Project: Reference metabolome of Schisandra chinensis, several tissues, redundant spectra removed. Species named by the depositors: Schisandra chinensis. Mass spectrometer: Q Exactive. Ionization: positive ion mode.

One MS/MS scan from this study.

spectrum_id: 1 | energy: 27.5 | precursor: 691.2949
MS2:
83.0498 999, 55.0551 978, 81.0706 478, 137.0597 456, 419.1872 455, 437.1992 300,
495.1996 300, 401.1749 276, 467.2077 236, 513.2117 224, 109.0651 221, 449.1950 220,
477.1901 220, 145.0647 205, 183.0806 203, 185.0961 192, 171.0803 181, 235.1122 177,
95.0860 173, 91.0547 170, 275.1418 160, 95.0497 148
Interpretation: Fragments with one fitting formula: 171.0803 C12H11O+, 145.0647 C10H9O+, 109.0651 C7H9O+, 95.0860 C7H11+, 95.0497 C6H7O+, 91.0547 C7H7+. Possible markers: 91.0547 (benzyl or tropylium).
